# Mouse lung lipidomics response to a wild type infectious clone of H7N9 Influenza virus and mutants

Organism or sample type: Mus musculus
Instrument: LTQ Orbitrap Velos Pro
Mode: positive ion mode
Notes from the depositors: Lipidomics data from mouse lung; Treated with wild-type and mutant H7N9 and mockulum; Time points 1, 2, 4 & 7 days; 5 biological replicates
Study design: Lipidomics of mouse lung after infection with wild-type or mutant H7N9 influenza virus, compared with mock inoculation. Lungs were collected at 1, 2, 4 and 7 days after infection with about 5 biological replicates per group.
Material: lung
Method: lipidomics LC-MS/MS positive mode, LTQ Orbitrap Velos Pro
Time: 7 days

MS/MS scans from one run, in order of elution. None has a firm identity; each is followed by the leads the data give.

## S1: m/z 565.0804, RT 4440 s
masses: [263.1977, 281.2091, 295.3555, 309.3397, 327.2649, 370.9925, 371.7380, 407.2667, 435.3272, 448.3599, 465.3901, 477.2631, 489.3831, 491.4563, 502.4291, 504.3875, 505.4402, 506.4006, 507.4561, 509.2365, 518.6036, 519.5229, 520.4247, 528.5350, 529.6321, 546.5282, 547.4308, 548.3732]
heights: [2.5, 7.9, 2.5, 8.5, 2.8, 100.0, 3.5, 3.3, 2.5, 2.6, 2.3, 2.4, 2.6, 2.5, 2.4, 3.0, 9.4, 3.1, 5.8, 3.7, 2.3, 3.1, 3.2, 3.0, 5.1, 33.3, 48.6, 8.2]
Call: Tentatively dTDP-D-glucose, Cc1cn(C2CC(O)C(COP(=O)(O)OP(=O)(O)OC3OC(CO)C(O)C(O)C3O)O2)c(=O)[nH]c1=O or a related isomer (C16H26N2O16P2, [M+H]+).
Fragment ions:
  370.9925: C10H13O11P2+ (C6H14N2O5 lost)
Ranked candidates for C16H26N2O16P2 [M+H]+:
  dTDP-D-glucose, Cc1cn(C2CC(O)C(COP(=O)(O)OP(=O)(O)OC3OC(CO)C(O)C(O)C3O)O2)c(=O)[nH]c1=O (0.58)
  something else (0.42)

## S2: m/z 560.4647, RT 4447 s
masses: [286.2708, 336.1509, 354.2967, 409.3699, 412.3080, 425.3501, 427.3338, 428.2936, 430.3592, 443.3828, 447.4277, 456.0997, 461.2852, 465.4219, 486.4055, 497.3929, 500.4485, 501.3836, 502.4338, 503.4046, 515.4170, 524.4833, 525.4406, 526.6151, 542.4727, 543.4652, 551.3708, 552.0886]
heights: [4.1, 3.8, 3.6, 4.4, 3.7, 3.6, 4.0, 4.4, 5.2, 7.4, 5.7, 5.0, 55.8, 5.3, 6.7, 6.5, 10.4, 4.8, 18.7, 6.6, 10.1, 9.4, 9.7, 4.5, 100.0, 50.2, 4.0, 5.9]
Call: The ion is C35H62NO4+. This scan alone may not settle the call.

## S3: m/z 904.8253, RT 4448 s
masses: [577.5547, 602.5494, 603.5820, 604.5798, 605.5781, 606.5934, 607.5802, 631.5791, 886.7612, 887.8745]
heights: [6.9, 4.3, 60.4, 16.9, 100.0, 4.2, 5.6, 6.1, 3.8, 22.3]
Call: The ion is C57H110NO6+. This scan alone may not settle the call.

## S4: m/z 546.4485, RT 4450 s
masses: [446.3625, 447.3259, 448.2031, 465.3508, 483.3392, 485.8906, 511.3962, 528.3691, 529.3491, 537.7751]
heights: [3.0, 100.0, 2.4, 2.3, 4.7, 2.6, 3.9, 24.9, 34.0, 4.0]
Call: Tentative composition C34H60NO4+. This scan alone may not settle the call. Some main peaks are unassigned, so the spectrum may be mixed.

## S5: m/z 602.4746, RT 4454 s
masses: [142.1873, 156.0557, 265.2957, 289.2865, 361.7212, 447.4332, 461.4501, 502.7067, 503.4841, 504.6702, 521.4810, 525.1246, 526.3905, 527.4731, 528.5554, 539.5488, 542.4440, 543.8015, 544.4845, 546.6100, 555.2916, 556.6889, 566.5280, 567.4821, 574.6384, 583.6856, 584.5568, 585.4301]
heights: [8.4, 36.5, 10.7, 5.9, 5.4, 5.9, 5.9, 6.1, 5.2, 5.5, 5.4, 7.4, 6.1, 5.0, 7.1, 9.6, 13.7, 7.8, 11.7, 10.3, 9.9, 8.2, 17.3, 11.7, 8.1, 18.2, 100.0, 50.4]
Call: Tentative composition C37H64NO5+. This scan alone may not settle the call.

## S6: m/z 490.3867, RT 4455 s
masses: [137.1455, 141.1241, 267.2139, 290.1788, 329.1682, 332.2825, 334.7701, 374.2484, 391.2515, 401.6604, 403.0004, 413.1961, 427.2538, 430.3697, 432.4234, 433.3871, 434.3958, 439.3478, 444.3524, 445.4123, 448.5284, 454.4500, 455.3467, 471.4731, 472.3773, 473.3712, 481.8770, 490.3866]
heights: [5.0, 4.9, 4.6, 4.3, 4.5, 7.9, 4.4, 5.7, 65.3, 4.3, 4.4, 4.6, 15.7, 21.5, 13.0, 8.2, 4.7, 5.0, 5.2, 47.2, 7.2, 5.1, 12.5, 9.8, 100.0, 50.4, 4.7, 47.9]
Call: The ion is C30H52NO4+.

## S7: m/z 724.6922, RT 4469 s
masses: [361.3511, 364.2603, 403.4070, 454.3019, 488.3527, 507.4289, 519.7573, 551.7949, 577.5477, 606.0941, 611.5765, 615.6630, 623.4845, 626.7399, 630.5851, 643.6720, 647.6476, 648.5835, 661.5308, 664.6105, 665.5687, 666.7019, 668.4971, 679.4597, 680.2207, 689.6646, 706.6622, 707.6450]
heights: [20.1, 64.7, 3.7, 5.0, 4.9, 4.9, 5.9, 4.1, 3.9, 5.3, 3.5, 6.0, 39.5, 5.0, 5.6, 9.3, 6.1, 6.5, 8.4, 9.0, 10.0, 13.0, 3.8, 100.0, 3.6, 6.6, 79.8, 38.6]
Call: Tentative composition C49H90NO2+.

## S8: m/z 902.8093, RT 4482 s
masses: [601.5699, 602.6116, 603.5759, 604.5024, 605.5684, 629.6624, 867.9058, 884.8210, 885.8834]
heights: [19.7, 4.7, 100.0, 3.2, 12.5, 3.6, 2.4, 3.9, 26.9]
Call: Tentative composition C57H108NO6+.

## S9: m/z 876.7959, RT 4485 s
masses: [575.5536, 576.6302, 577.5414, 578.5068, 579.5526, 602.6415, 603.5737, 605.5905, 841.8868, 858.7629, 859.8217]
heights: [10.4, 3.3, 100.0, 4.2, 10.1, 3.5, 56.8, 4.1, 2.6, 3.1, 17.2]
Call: The ion is C55H106NO6+. This scan alone may not settle the call.

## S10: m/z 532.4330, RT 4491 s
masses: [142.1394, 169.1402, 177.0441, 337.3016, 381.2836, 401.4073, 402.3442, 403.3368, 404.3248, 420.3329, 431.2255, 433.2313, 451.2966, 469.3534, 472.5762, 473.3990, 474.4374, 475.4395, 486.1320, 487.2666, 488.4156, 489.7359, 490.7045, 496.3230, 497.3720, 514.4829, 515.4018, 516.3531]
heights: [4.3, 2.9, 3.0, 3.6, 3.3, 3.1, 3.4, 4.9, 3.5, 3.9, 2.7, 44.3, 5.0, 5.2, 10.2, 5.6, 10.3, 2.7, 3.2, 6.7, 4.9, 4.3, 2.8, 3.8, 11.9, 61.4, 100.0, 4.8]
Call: Tentative composition C33H58NO4+.

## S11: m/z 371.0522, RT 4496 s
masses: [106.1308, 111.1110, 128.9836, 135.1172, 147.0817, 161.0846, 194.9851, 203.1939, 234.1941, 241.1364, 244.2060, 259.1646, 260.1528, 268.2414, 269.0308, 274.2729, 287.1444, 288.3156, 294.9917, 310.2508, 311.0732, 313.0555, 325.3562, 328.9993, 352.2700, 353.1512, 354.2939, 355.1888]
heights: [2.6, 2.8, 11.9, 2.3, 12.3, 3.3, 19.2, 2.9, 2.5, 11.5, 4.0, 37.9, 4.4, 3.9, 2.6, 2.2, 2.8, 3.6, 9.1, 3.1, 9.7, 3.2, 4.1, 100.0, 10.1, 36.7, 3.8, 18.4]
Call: Reads as metal adduct ion. This scan alone may not settle the call.

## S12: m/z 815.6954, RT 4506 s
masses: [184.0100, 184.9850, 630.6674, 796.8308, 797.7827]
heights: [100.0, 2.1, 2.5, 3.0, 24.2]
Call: Tentative composition C47H96N2O6P+.

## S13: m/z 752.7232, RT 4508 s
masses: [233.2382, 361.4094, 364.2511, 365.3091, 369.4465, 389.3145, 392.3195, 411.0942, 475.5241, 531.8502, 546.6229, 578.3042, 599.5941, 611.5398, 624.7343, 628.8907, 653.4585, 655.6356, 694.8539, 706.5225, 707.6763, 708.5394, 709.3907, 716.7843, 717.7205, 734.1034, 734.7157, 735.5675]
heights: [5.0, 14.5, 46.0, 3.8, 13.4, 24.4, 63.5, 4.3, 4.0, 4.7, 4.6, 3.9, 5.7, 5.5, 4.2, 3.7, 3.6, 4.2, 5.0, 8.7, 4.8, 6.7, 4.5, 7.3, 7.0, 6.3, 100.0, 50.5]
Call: The ion is C51H94NO2+.

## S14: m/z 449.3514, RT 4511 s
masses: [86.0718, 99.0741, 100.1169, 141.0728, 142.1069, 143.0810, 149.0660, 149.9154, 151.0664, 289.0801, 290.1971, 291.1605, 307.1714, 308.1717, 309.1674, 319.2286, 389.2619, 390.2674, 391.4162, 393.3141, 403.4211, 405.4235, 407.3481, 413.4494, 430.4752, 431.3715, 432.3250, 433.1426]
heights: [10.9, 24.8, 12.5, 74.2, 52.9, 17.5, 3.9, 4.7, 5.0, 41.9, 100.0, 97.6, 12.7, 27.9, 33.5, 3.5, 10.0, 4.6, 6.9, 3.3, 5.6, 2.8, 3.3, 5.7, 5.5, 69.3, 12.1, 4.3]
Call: Precursor loses NH3 to 432.3250. Fragments with one fitting formula: 143.0810 C6H11N2O2+.

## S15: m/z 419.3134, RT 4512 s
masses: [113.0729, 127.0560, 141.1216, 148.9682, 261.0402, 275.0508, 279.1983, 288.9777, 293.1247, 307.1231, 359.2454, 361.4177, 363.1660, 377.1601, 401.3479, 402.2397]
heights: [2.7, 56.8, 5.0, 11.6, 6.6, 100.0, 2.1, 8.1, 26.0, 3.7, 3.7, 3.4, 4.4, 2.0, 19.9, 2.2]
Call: The ion is C26H43O4+. This scan alone may not settle the call. Some main peaks are unassigned, so the spectrum may be mixed.

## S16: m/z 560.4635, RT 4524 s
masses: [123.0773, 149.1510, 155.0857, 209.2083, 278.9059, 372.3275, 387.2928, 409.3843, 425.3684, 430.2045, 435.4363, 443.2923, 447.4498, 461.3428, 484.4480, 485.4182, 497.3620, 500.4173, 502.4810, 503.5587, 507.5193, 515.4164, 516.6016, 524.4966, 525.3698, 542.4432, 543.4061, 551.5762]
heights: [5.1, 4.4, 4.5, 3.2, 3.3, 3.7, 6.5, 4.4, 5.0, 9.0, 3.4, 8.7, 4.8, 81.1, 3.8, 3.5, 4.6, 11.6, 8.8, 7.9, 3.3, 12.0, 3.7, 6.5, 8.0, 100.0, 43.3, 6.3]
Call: Tentative composition C35H62NO4+. This scan alone may not settle the call. Some main peaks are unassigned, so the spectrum may be mixed.

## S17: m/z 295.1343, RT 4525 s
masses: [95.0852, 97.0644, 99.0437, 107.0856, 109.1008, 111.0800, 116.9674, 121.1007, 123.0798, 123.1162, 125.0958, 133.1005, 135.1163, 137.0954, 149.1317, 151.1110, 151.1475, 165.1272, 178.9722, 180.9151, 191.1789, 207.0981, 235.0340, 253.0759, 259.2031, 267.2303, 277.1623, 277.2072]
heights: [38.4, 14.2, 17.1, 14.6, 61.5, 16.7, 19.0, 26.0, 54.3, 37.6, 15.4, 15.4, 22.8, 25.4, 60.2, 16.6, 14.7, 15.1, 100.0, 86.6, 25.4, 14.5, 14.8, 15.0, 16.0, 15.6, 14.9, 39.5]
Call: Reads as siloxane background ion. This scan alone may not settle the call.

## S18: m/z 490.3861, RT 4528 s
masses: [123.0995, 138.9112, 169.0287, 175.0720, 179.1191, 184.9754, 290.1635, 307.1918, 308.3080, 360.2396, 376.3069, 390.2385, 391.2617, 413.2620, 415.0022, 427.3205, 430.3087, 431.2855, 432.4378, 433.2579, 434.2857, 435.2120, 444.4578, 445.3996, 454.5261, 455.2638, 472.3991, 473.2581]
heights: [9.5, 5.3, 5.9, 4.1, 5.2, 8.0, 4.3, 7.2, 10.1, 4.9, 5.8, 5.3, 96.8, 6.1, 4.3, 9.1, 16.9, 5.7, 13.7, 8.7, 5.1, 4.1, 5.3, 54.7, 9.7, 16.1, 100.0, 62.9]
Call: Tentative composition C30H52NO4+. Some main peaks are unassigned, so the spectrum may be mixed.

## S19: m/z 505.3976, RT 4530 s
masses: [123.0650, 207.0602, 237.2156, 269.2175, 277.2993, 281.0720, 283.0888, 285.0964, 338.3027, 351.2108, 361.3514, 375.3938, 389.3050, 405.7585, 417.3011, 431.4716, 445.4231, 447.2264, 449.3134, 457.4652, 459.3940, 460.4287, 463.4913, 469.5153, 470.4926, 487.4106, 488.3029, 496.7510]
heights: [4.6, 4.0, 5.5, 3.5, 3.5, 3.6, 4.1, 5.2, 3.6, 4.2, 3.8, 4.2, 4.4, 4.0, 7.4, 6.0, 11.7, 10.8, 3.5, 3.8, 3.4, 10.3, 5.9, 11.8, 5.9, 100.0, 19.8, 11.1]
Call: The ion is C30H53N2O4+. This scan alone may not settle the call. Some main peaks are unassigned, so the spectrum may be mixed.
